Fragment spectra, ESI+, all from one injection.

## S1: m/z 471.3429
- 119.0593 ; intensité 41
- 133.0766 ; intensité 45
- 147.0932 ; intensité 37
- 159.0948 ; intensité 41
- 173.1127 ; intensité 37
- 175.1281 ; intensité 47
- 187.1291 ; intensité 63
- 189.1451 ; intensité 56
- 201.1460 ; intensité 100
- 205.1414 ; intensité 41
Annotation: No formula scored well. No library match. Retention 4.6 min.

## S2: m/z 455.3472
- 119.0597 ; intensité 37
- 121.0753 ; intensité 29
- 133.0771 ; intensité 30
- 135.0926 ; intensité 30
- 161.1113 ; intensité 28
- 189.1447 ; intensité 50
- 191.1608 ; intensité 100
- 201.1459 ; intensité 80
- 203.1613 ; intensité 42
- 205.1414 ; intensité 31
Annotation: No formula scored well. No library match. Retention 4.6 min.

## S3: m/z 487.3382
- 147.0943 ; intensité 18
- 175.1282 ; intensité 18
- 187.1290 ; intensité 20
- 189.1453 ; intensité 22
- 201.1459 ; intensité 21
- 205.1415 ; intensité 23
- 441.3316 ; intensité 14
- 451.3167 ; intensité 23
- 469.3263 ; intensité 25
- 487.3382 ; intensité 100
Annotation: Neutral losses: H2O to 469.3263, 2 H2O to 451.3167, CH2O2 to 441.3316. No formula scored well. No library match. Retention 4.6 min.

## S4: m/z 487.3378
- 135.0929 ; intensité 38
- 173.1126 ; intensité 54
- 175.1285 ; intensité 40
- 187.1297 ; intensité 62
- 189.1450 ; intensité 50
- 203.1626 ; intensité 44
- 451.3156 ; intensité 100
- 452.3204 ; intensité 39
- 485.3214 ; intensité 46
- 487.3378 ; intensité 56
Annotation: Neutral losses: 2 H2O to 451.3156. No formula scored well. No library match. Retention 4.5 min.

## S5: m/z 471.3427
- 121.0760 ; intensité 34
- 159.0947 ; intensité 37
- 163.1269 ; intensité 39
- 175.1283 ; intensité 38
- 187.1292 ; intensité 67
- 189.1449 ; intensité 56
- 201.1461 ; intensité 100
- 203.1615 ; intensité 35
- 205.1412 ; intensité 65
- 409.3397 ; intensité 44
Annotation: Small ions: 121.0760 C7H9N2+. No formula scored well. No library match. Retention 4.6 min.

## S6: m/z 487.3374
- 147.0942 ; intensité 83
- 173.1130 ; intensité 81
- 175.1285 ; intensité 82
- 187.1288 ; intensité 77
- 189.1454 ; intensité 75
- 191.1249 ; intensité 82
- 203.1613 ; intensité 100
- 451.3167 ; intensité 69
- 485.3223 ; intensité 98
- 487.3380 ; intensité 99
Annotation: No formula scored well. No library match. Retention 4.5 min.

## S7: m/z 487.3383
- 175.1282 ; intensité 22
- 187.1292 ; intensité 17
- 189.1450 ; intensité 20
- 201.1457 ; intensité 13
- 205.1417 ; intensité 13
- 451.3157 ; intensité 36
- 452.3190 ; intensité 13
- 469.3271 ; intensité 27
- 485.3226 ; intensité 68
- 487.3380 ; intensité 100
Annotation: Neutral losses: H2O to 469.3271, 2 H2O to 451.3157. Formula candidates: C25H47N2O7+ (score 0.59, explains 45%). Top candidate: [M+H]+ of C25H46N2O7. If C25H47N2O7+: assigned ions: 469.3271 C25H45N2O6+, 451.3157 C25H43N2O5+. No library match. Retention 4.6 min.

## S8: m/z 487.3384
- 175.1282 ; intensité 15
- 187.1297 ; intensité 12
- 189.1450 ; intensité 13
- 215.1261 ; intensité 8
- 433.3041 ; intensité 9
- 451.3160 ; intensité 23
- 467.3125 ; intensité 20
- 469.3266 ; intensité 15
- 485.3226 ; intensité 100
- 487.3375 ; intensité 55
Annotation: Neutral losses: H2O to 469.3266, 2 H2O to 451.3160. No formula scored well. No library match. Retention 4.6 min.

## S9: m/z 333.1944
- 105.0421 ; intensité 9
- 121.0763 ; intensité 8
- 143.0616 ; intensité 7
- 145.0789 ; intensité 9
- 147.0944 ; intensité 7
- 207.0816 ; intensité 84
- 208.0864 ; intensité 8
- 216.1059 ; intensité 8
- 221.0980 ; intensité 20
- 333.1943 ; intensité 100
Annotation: Small ions: 121.0763 C7H9N2+. No formula scored well. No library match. Retention 4.5 min.

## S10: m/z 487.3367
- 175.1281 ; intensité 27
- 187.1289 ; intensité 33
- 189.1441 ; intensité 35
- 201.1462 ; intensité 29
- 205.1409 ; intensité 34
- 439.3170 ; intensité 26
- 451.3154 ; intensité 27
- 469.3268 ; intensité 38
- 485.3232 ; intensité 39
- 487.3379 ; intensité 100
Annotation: Neutral losses: 2 H2O to 451.3154. No formula scored well. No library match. Retention 4.6 min.

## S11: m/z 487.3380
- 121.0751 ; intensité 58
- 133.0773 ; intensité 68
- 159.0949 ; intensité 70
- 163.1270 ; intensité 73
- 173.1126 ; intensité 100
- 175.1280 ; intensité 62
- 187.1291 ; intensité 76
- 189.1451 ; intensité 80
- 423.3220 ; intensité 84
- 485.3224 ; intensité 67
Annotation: Neutral losses: CH2O2 + H2O to 423.3220. No formula scored well. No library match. Retention 4.4 min.

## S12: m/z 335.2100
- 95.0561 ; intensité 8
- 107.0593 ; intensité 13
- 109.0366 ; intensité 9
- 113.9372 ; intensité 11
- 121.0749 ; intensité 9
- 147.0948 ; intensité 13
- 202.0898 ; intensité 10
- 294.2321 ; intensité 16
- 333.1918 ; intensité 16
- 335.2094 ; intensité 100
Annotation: No formula scored well. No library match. Retention 4.6 min.

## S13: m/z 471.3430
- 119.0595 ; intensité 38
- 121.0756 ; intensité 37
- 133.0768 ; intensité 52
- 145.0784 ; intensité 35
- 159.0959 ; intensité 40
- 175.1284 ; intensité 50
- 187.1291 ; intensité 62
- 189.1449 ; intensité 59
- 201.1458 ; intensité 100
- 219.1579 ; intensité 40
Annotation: Small ions: 121.0756 C7H9N2+. No formula scored well. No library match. Retention 4.6 min.

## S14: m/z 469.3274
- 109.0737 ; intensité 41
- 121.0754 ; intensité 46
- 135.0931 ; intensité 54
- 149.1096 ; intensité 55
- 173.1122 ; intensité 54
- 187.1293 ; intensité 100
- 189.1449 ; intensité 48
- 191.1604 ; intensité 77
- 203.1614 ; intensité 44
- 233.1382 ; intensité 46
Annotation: No formula scored well. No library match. Retention 4.4 min.

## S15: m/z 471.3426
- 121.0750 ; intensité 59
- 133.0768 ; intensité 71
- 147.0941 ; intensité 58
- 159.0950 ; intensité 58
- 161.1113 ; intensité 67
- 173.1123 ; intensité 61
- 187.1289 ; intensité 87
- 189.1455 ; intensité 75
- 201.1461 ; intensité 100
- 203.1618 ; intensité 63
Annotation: No formula scored well. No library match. Retention 4.5 min.

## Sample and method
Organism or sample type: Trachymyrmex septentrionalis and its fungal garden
Acquired on: impact HD
Extract: dichloromethane:methanol 2:1
Chamber: bottom
Material: fungus garden
Latitude and longitude as deposited: 34.92 N, 79.35 W
Dataset: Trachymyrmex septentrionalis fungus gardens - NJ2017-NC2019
Keywords: Trachymyrmex septentrionalis, Fungus garden, Fungus-growing ants
